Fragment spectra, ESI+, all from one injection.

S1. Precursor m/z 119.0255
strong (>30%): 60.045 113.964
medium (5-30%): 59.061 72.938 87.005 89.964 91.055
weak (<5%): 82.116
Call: Likely inorganic or metal-containing ion. Eluted at 15.0 min.

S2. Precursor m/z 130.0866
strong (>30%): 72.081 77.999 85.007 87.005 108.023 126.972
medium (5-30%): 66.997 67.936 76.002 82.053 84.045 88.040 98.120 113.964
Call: The ion is C6H12NO2+. Much of the strong signal is not assigned to this ion. Eluted at 15.0 min.

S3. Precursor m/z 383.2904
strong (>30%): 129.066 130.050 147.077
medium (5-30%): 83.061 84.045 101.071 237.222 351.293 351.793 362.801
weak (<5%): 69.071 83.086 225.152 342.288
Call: Likely formula C21H38N2O4 ([M+H]+, ion C21H39N2O4+). Eluted at 15.0 min.
Fragment ions: 237.222 = C16H29O+ | 147.077 = C5H11N2O3+ | 130.050 = C5H8NO3+ | 129.066 = C5H9N2O2+ | 101.071 = C4H9N2O+ | 84.045 = C4H6NO+ | 83.086 = C6H11+ | 83.061 = C4H7N2+

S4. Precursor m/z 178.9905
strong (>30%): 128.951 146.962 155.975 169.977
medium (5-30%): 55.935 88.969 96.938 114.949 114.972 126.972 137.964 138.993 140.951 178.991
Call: Likely inorganic or metal-containing ion. Eluted at 15.0 min.

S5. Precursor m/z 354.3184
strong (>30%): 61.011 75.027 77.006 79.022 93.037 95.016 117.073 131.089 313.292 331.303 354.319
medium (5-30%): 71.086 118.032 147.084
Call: Small ions: 71.086 C5H11+. No formula scored well. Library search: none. Eluted at 15.1 min.

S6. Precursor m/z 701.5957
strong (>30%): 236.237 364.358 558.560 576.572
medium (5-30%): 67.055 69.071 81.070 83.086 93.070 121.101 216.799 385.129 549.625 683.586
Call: Small ions: 121.101 C9H13+, 93.070 C7H9+, 83.086 C6H11+, 81.070 C6H9+, 69.071 C5H9+, 67.055 C5H7+. No formula scored well. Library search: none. Eluted at 15.1 min.

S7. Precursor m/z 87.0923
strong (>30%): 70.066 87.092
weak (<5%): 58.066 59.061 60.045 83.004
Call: Precursor loses NH3 to 70.066. Small ions: 70.066 C4H8N+, 59.061 C2H7N2+. Possible markers: 70.066 (proline immonium). No formula scored well. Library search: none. Eluted at 15.1 min.

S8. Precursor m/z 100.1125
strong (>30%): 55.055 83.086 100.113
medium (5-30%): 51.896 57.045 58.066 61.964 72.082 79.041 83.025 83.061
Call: Ion formula probably C6H14N+. Possibly formed in the source. Eluted at 15.1 min.
Fragment ions: 100.113 = precursor | 83.086 = C6H11+ (NH3 lost) | 72.082 = C4H10N+ (C2H4 lost) | 58.066 = C3H8N+ (C3H6 lost) | 55.055 = C4H7+ (C2H7N lost)

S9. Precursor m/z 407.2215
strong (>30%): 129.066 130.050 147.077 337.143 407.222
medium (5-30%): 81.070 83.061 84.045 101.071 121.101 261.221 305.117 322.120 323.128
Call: The ion is C26H31O4+. A better scan would help confirm this. Much of the strong signal is not assigned to this ion. Eluted at 15.1 min.

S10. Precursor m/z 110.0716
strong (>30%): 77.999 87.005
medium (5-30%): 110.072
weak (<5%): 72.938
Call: Ion formula probably C5H8N3+. A better scan would help confirm this. Much of the strong signal is not assigned to this ion. Eluted at 15.1 min.

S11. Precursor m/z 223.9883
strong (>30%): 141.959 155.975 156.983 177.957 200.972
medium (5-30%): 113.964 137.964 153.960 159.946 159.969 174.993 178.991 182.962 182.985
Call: Likely inorganic or metal-containing ion. Eluted at 15.1 min.

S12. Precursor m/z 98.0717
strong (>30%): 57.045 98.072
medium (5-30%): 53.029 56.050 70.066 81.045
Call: Tentative formulas, best first: C4H8N3+ (88% of fragment height). The first would be C4H7N3 as [M+H]+. Under C4H8N3+: main product ions: 81.045 C4H5N2+, 57.045 C2H5N2+, 56.050 C3H6N+. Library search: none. Eluted at 15.1 min.

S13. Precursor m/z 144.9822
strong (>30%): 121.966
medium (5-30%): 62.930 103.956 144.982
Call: Likely inorganic or metal-containing ion. Eluted at 15.1 min.

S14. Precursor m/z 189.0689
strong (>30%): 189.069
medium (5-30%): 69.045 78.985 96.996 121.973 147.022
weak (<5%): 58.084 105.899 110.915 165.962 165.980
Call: Ion formula probably C7H13N2O2S+. A better scan would help confirm this. Eluted at 15.1 min.

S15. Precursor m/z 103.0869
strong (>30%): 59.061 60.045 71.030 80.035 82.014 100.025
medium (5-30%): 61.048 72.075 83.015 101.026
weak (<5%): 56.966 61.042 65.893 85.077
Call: Small ions: 60.045 C2H6NO+, 59.061 C2H7N2+. No formula scored well. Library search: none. Eluted at 15.2 min.

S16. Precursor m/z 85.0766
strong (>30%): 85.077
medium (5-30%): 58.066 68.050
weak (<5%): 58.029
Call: Likely formula C4H8N2 ([M+H]+, ion C4H9N2+). Eluted at 15.2 min.
Fragment ions: 85.077 = precursor | 68.050 = C4H6N+ (NH3 lost) | 58.066 = C3H8N+ (HCN lost)

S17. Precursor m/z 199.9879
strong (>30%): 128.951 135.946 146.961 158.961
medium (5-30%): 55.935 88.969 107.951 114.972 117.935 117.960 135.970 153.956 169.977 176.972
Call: Likely inorganic or metal-containing ion. Eluted at 15.2 min.

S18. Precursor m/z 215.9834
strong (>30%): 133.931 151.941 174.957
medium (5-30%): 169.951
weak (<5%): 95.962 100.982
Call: Likely inorganic or metal-containing ion. Eluted at 15.2 min.

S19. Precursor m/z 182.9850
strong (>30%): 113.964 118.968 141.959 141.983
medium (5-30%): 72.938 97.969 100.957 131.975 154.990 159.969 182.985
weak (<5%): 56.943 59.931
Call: Probably not a sample metabolite as such: iron adduct ion, FeC5H7N2O2+. Eluted at 15.2 min.

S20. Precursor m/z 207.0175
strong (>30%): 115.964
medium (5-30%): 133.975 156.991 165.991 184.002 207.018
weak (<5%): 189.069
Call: Likely inorganic or metal-containing ion. Eluted at 15.2 min.

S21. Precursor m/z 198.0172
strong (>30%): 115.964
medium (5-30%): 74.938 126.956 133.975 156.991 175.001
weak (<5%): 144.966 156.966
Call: Likely inorganic or metal-containing ion. Eluted at 15.2 min.

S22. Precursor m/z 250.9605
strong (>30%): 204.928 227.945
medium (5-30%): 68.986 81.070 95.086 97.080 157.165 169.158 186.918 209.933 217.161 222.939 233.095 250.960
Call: Likely inorganic or metal-containing ion. Eluted at 15.2 min.

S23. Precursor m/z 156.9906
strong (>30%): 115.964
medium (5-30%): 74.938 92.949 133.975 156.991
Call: Likely inorganic or metal-containing ion. Eluted at 15.2 min.

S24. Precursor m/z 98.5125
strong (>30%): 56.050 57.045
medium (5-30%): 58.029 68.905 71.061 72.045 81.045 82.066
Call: No formula scored well. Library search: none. Eluted at 15.2 min.

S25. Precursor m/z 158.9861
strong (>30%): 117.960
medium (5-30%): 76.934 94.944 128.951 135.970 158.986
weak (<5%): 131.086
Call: Likely inorganic or metal-containing ion. Eluted at 15.2 min.

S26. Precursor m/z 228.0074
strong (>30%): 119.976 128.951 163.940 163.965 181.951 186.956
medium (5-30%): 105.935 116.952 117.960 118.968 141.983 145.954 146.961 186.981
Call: Likely inorganic or metal-containing ion. Eluted at 15.3 min.

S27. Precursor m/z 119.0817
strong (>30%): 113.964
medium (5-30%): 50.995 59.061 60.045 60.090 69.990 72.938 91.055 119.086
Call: Ion formula probably C4H11N2O2+. Another ion of the same compound would help confirm this. Much of the strong signal is not assigned to this ion. Eluted at 15.3 min.

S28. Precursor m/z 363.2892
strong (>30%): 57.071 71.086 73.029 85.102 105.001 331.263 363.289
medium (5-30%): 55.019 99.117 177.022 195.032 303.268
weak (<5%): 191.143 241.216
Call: Ion formula probably C23H39O3+. Eluted at 15.3 min.
Fragment ions: 363.289 = precursor | 331.263 = C22H35O2+ (CH4O lost) | 303.268 = C21H35O+ (C2H4O2 lost) | 241.216 = C15H29O2+ | 191.143 = C13H19O+ | 99.117 = C7H15+ | 85.102 = C6H13+ | 73.029 = C3H5O2+ | 71.086 = C5H11+ | 57.071 = C4H9+ | 55.019 = C3H3O+

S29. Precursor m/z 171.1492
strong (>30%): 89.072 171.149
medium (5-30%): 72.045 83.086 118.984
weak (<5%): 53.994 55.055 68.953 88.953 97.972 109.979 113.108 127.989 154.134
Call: [M+H]+ of C9H18N2O, probably 3-Cyclohexyl-1,1-dimethylurea, CN(C)C(=O)NC1CCCCC1. Eluted at 15.3 min.
Fragment ions: 171.149 = precursor | 113.108 = C6H13N2+ (C3H6O lost) | 89.072 = C3H9N2O+ (C6H10 lost) | 83.086 = C6H11+ from *C1CCCCC1 | 72.045 = C3H6NO+ (C6H13N lost) | 55.055 = C4H7+
Possible structures for C9H18N2O [M+H]+ (probability): 3-Cyclohexyl-1,1-dimethylurea, CN(C)C(=O)NC1CCCCC1: 0.70 | not listed: 0.30

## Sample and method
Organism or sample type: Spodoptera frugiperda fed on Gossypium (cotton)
Instrument: Q Exactive
Preparation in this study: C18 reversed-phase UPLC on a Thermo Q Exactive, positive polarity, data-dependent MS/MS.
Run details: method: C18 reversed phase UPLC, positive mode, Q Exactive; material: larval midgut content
Data set: Massive Cotton pos gutcontent faeces
